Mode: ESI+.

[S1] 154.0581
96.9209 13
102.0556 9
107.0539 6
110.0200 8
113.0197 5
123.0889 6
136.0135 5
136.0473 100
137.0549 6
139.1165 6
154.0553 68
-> Precursor loses H2O to 136.0473. Tentative formulas, best first: C4H9N3NaO2+ 0.09. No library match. Eluted at 0.3 min.

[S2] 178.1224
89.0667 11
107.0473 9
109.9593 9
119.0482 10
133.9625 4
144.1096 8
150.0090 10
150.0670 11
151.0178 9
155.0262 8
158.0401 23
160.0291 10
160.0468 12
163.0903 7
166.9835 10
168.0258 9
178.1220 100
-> Ion formula probably C11H16NO+. A better scan would help confirm this. Eluted at 1.6 min.

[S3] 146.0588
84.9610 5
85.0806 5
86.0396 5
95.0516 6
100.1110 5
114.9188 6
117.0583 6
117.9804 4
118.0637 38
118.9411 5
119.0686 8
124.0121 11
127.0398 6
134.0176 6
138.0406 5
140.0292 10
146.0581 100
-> Precursor loses CO to 118.0637. Formula: undetermined. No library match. Eluted at 1.6 min.

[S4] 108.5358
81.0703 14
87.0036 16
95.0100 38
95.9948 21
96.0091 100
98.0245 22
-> Formula: undetermined. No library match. Eluted at 2.0 min.

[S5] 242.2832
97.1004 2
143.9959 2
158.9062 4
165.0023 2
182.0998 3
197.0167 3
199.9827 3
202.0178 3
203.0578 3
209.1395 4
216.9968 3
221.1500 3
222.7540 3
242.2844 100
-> Ion formula probably C16H36N+. A better scan would help confirm this. Eluted at 4.8 min.

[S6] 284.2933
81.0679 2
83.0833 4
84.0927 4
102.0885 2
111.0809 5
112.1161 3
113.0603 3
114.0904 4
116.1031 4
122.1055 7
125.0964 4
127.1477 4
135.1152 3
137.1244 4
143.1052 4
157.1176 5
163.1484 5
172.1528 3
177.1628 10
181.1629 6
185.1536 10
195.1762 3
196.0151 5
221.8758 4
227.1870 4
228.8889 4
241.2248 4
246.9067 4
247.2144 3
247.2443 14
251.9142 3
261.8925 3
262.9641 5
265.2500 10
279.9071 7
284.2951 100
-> Ion formula probably C18H38NO+. A better scan would help confirm this. Eluted at 7.6 min.

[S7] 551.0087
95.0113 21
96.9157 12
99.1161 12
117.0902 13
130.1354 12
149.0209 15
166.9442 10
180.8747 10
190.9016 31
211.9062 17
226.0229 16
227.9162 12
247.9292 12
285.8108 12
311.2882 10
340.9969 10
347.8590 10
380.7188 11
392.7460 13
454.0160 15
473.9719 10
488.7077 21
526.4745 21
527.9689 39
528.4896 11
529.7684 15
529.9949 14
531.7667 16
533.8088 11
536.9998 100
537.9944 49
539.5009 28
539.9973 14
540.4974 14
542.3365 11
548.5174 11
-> Formula: undetermined. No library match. Eluted at 10.1 min.

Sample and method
Organism or sample type: Mus musculus
MS platform: maXis
Run details: treatment: poly I:C, no Streptococcus; material: fluid
Project: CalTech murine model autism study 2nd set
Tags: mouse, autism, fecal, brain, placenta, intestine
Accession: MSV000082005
